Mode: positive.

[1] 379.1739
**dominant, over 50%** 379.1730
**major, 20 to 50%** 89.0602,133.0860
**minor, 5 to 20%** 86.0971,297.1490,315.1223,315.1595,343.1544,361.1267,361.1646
Mass differences fit H2O to 361.1646, 2 H2O to 343.1544, CH2O2 + H2O to 315.1595. Small ions: 89.0602 C4H9O2+. Retention time: 5.0 min.

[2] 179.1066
**dominant, over 50%** 133.1013,179.1062 [C11H15O2+ precursor]
**major, 20 to 50%** 91.0548 [C7H7+ loss of C4H8O2],105.0703 [C8H9+ loss of C3H6O2],107.0860 [C8H11+ loss of C3H4O2],119.0858 [C9H11+ loss of C2H4O2],137.0958 [C9H13O+ loss of C2H2O],137.1071,161.0957 [C11H13O+ loss of H2O]
**minor, 5 to 20%** 133.0650 [C9H9O+ loss of C2H6O]
C11H15O2+; most likely C11H14O2 as [M+H]+. No structure assigned. Estimated probability 0.76. Retention time: 5.0 min.
Chance of each structure: Loliolide, CC1(C)CC(O)CC2(C)OC(=O)C=C12 as [M+H-H2O]+ 19%; 4a,7-dimethyl-6,8a-dihydro-5H-chromen-2-one, CC1=CC2OC(=O)C=CC2(C)CC1 as [M+H]+ 4%; something else 77%

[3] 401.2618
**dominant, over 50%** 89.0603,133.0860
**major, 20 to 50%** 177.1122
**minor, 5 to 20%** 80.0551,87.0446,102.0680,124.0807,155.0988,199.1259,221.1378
Small ions: 89.0603 C4H9O2+, 87.0446 C4H7O2+. Retention time: 5.1 min.

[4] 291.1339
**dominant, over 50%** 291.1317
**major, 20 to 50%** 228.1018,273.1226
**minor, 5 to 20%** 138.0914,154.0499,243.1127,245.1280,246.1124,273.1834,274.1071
Mass differences fit NH3 to 274.1071, CH3NO to 246.1124, CH2O2 to 245.1280. Small ions: 154.0499 C7H8NO3+, 138.0914 C8H12NO+. Retention time: 5.1 min.

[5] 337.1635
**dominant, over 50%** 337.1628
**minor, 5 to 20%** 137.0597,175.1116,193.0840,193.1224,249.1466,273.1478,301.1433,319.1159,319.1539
Mass differences fit H2O to 319.1539, 2 H2O to 301.1433, CH2O2 + H2O to 273.1478, C6H10O5 to 175.1116. Retention time: 5.1 min.

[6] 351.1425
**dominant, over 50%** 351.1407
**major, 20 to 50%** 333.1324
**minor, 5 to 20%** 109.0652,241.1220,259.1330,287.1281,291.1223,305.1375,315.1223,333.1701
Mass differences fit H2O to 333.1324, CH2O2 to 305.1375, C2H4O2 to 291.1223, CH2O2 + H2O to 287.1281. Small ions: 109.0652 C7H9O+. Retention time: 5.1 min.

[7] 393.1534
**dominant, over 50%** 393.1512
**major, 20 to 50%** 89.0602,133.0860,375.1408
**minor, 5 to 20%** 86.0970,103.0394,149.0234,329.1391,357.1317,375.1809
Mass differences fit CH2O2 + H2O to 329.1391. Small ions: 103.0394 C4H7O3+, 89.0602 C4H9O2+, 86.0970 C5H12N+. Retention time: 5.1 min.

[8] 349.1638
**dominant, over 50%** 349.1637 [C19H25O6+ precursor]
**minor, 5 to 20%** 81.0706 [C6H9+],109.0652 [C7H9O+],109.1014 [C8H13+],119.0861 [C9H11+],285.1490 [C18H21O3+ loss of CH2O2 + H2O],303.1601 [C18H23O4+ loss of CH2O2],331.1180,331.1543 [C19H23O5+ loss of H2O],331.1917
C19H25O6+; most likely C19H24O6 as [M+H]+. No structure assigned. Estimated probability 0.82. Retention time: 5.1 min.

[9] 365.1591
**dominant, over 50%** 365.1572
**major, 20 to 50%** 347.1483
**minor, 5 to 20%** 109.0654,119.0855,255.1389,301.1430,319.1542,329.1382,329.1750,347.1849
Mass differences fit H2O to 347.1483, 2 H2O to 329.1382, CH2O2 to 319.1542, CH2O2 + H2O to 301.1430. Small ions: 119.0855 C9H11+, 109.0654 C7H9O+. Retention time: 5.1 min.

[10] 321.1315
**dominant, over 50%** 321.1312 [C15H22NaO6+ precursor]
**minor, 5 to 20%** 81.0705 [C6H9+],109.0653 [C7H9O+],229.1219 [C15H17O2+ loss of H5NaO4],243.1375,245.1312,257.1169,275.1284,303.1227,303.1596
Best ion formula, uncertain: C15H22NaO6+. A better scan would help confirm this. Estimated probability 0.67. Retention time: 5.1 min.

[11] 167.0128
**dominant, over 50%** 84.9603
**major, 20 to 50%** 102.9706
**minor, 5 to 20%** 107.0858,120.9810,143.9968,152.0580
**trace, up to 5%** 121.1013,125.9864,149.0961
Likely inorganic or metal-containing ion. Estimated probability 0.80. Retention time: 5.1 min.

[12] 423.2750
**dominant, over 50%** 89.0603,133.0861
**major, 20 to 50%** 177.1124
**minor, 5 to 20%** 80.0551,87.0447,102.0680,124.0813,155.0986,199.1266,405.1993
Small ions: 89.0603 C4H9O2+. Tentative formulas, best first: C24H39O6+ (52% of fragment height). Retention time: 5.2 min.

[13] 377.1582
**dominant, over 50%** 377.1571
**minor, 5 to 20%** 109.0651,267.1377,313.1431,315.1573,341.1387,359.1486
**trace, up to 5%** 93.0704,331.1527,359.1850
Mass differences fit H2O to 359.1486, 2 H2O to 341.1387, CH2O2 to 331.1527, CH2O2 + H2O to 313.1431. Tentative formulas, best first: C20H25O7+ (80% of fragment height). The first would be C20H24O7 as [M+H]+. Under C20H25O7+: peaks explained: 359.1486 C20H23O6+, 341.1387 C20H21O5+, 313.1431 C19H21O4+, 267.1377 C18H19O2+, 109.0651 C7H9O+, 93.0704 C7H9+. Retention time: 5.2 min.

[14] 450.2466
**dominant, over 50%** 89.0603 [C4H9O2+ from *CCOCCO],107.0262 [C4H8ClO+ from *CCOCCCl],133.0860,151.0521 [C6H12ClO2+ from *CCOCCOCCCl]
**major, 20 to 50%** 195.0784 [C8H16ClO3+ from *CCOCCOCCOCCCl],433.2203 [C18H38ClO9+ loss of NH3]
**minor, 5 to 20%** 177.1122 [C8H17O4+ from *CCOCCOCCOCCO],278.1755,415.1758,432.2147
Likely OCCOCCOCCOCCOCCOCCOCCOCCOCCCl (C18H37ClO9, [M+NH4]+). Estimated probability 0.75. Retention time: 5.2 min.
Chance of each structure for C18H37ClO9 [M+NH4]+: OCCOCCOCCOCCOCCOCCOCCOCCOCCCl 75%; something else 25%

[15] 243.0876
**dominant, over 50%** 243.0875 [C12H11N4O2+ precursor]
**minor, 5 to 20%** 172.0869 [C10H10N3+ loss of C2HNO2],216.0767 [C11H10N3O2+ loss of HCN]
**trace, up to 5%** 109.1015,142.1227,156.1381,159.1492,198.0660 [C11H8N3O+ loss of CH3NO],200.0817 [C11H10N3O+ loss of HNCO],218.0925
Likely lumichrome, Cc1cc2nc3[nH]c(=O)[nH]c(=O)c3nc2cc1C (C12H10N4O2, [M+H]+). Estimated probability 0.75. Retention time: 5.2 min.
Chance of each structure for C12H10N4O2 [M+H]+: lumichrome, Cc1cc2nc3[nH]c(=O)[nH]c(=O)c3nc2cc1C 75%; 8,9-dimethyl-1H-pyrimido[5,4-c]cinnoline-2,4-dione, Cc1cc2nnc3c(=O)[nH]c(=O)[nH]c3c2cc1C 5%; something else 20%

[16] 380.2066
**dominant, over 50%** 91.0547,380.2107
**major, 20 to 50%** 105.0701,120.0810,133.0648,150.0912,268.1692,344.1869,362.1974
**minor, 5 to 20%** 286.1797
Mass differences fit H2O to 362.1974, 2 H2O to 344.1869. Small ions: 150.0912 C9H12NO+, 120.0810 C8H10N+, 105.0701 C8H9+, 91.0547 C7H7+. Retention time: 5.3 min.

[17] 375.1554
**dominant, over 50%** 194.0812 [C10H12NO3+]
**major, 20 to 50%** 152.0706 [C8H10NO2+]
C19H23N2O6+; most likely C19H22N2O6 as [M+H]+. No structure assigned. Estimated probability 0.81. Retention time: 5.3 min.
Chance of each structure for C19H22N2O6 [M+H]+: Cc1c(C=O)[nH]c(Cc2[nH]c(C=O)c(C)c2CCC(=O)O)c1CCC(=O)O 46%; Cc1c(Cc2[nH]c(C=O)c(CCC(=O)O)c2C)[nH]c(C=O)c1CCC(=O)O (in silico) 3%; something else 51%

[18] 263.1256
**dominant, over 50%** 263.1250 [C13H20NaO4+ precursor]
**minor, 5 to 20%** 154.0944,157.1222 [C9H17O2+],202.0737,203.1061 [C13H15O2+ loss of H5NaO2],217.1219,245.0905,245.1173
**trace, up to 5%** 121.1014,227.1066
C13H20NaO4+; most likely C13H20O4 as [M+Na]+. No structure assigned. This ion alone may not settle the call. Estimated probability 0.72. Retention time: 5.3 min.

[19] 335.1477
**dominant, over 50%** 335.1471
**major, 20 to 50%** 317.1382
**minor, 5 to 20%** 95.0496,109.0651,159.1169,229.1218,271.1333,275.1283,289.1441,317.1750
Mass differences fit H2O to 317.1382, CH2O2 to 289.1441, C2H4O2 to 275.1283, CH2O2 + H2O to 271.1333. Small ions: 159.1169 C12H15+, 109.0651 C7H9O+, 95.0496 C6H7O+. Retention time: 5.4 min.

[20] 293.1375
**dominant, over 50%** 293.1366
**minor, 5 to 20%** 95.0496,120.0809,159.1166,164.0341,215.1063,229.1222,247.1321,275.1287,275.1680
Mass differences fit H2O to 275.1287, CH2O2 to 247.1321, CH2O2 + H2O to 229.1222. Small ions: 120.0809 C8H10N+, 95.0496 C6H7O+. Retention time: 5.5 min.

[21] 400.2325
**dominant, over 50%** 181.1223 [C11H17O2+]
**major, 20 to 50%** 163.1117 [C11H15O+]
**minor, 5 to 20%** 91.0548 [C7H7+],125.0599 [C7H9O2+],131.0856 [C10H11+],155.0854 [C12H11+],329.1746 [C20H25O4+ loss of H9NO3],347.1845,365.1584,382.2014
C20H34NO7+; most likely C20H30O7 as [M+NH4]+. No structure assigned. Estimated probability 0.81. Retention time: 5.5 min.

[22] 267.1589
**dominant, over 50%** 249.1121,249.1486 [C15H21O3+ loss of H2O],267.1583 [C15H23O4+ precursor]
**major, 20 to 50%** 119.0857 [C9H11+],149.0962 [C10H13O+],189.1273 [C13H17O+ loss of C2H6O3],203.1064 [C13H15O2+ loss of C2H8O2],207.1375 [C13H19O2+ loss of C2H4O2],221.1168 [C13H17O3+ loss of C2H6O],231.1378 [C15H19O2+ loss of 2 H2O]
C15H23O4+; most likely C15H22O4 as [M+H]+. No structure assigned. Estimated probability 0.76. Retention time: 5.5 min.
Chance of each structure for C15H22O4 [M+H]+: CC1=COC2OC3(C)CCC4C(C)CCC1C24OO3 10%; Deoxyartemisinin, CC1CCC2C(C)C(=O)OC3OC4(C)CCC1C32O4 3%; something else 87%

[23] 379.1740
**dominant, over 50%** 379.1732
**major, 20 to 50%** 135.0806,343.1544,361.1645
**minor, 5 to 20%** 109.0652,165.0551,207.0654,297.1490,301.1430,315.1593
Mass differences fit H2O to 361.1645, 2 H2O to 343.1544, CH2O2 + H2O to 315.1593. Tentative formulas, best first: C20H27O7+ (82% of fragment height). The first would be C20H26O7 as [M+H]+. Under C20H27O7+: main product ions: 361.1645 C20H25O6+, 343.1544 C20H23O5+, 315.1593 C19H23O4+, 301.1430 C18H21O4+, 297.1490 C19H21O3+, 207.0654 C11H11O4+, 165.0551 C9H9O3+, 109.0652 C7H9O+. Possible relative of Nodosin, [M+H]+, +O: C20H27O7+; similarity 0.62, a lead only. Retention time: 5.6 min.

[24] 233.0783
**dominant, over 50%** 233.0784 [C11H14NaO4+ precursor]
**major, 20 to 50%** 107.0859 [C8H11+],119.0857 [C9H11+]
**minor, 5 to 20%** 95.0496 [C6H7O+],97.0653 [C6H9O+],145.1013,147.0805 [C10H11O+ loss of CH3NaO3],201.0039,215.1430,218.0065
C11H14NaO4+; most likely C11H14O4 as [M+Na]+. No structure assigned. A better scan would help confirm this. Estimated probability 0.82. Retention time: 5.6 min.

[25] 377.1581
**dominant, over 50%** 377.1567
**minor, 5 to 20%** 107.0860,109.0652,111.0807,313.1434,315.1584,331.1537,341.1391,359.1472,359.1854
Mass differences fit CH2O2 to 331.1537, CH2O2 + H2O to 313.1434. Small ions: 111.0807 C7H11O+, 109.0652 C7H9O+, 107.0860 C8H11+. Retention time: 5.6 min.

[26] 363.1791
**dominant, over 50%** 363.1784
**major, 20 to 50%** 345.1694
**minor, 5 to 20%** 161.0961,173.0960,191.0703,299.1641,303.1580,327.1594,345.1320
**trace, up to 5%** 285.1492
Mass differences fit H2O to 345.1694, 2 H2O to 327.1594, C2H4O2 to 303.1580, CH2O2 + H2O to 299.1641. Small ions: 173.0960 C12H13O+, 161.0961 C11H13O+. Retention time: 5.6 min.

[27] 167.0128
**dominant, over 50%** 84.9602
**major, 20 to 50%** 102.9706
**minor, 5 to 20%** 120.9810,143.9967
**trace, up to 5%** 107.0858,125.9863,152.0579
Likely inorganic or metal-containing ion. Estimated probability 0.80. Retention time: 5.6 min.

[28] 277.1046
**dominant, over 50%** 277.1053 [C13H18NaO5+ precursor]
**major, 20 to 50%** 217.0837 [C11H14NaO3+ loss of C2H4O2]
**minor, 5 to 20%** 121.0286 [C7H5O2+],215.1282,217.1205,231.1016,231.1370,259.0945 [C13H16NaO4+ loss of H2O],259.1289,259.1543
Best ion formula, uncertain: C13H18NaO5+. Estimated probability 0.61. Retention time: 5.7 min.

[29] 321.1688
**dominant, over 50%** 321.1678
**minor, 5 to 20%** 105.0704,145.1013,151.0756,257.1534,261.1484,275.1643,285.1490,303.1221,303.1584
Mass differences fit H2O to 303.1584, 2 H2O to 285.1490, C2H4O2 to 261.1484, CH2O2 + H2O to 257.1534. Small ions: 151.0756 C9H11O2+, 105.0704 C8H9+. Retention time: 5.7 min.

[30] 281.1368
**dominant, over 50%** 281.1363 [C13H22NaO5+ precursor]
**minor, 5 to 20%** 107.0859 [C8H11+],109.0652 [C7H9O+],161.0962 [C11H13O+],217.1224,235.1329,245.1174,245.1536,263.1278,263.1638
Best ion formula, uncertain: C13H22NaO5+. This ion alone may not settle the call. Estimated probability 0.69. Retention time: 5.7 min.

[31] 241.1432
**dominant, over 50%** 223.1082
**major, 20 to 50%** 107.0859 [C8H11+],151.0865,159.1168 [C12H15+ loss of CH6O4],163.0867,163.1114 [C11H15O+ loss of C2H6O3],177.1273 [C12H17O+ loss of CH2O2 + H2O],205.1224 [C13H17O2+ loss of 2 H2O],208.0842,223.1329 [C13H19O3+ loss of H2O]
C13H21O4+; most likely C13H20O4 as [M+H]+. No structure assigned. Estimated probability 0.80. Retention time: 5.7 min.

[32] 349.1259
**dominant, over 50%** 349.1255 [C16H22NaO7+ precursor]
**major, 20 to 50%** 289.1048 [C14H18NaO5+ loss of C2H4O2]
**minor, 5 to 20%** 107.0860 [C8H11+],109.0651 [C7H9O+],247.0941 [C12H16NaO4+],261.1097 [C13H18NaO4+ loss of C3H4O3],307.1149 [C14H20NaO6+ loss of C2H2O],321.1312 [C15H22NaO6+ loss of CO],331.1536,331.1900
C16H22NaO7+; most likely C16H22O7 as [M+Na]+. No structure assigned. Estimated probability 0.87. Retention time: 5.8 min.
Chance of each structure for C16H22O7 [M+Na]+: (3,5-diacetyloxy-7-hydroxy-1-adamantyl) acetate, CC(=O)OC12CC3(O)CC(OC(C)=O)(C1)CC(OC(C)=O)(C3)C2 6%; CC=CC1OC2CC(C)OC(=O)C2C(OC(C)=O)C1OC(C)=O 4%; CC(=O)OCC1OC2C(OC(C)=O)OC3CC14CCCCC24O3 4%; something else 86%

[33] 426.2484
**dominant, over 50%** 303.1591,345.1696 [C20H25O5+ loss of C2H11NO2],363.1804 [C20H27O6+ loss of C2H9NO]
**minor, 5 to 20%** 191.0703 [C11H11O3+],259.1326,287.1283,373.1653,391.1297,391.1792,408.2138
Best ion formula, uncertain: C22H36NO7+. The call may need more than this one scan. Estimated probability 0.54. Retention time: 5.8 min.

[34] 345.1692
**dominant, over 50%** 345.1696 [C20H25O5+ precursor]
**major, 20 to 50%** 191.0703 [C11H11O3+],208.1048,226.1155,303.1588 [C18H23O4+ loss of C2H2O]
**minor, 5 to 20%** 225.1106,273.1676,277.1437 [C16H21O4+ loss of C4H4O],287.1268,327.1567
Composition C20H25O5+; not identified further. Estimated probability 0.99. Retention time: 5.8 min.

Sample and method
Source given for the study: environmental samples
Instrument: Q Exactive
This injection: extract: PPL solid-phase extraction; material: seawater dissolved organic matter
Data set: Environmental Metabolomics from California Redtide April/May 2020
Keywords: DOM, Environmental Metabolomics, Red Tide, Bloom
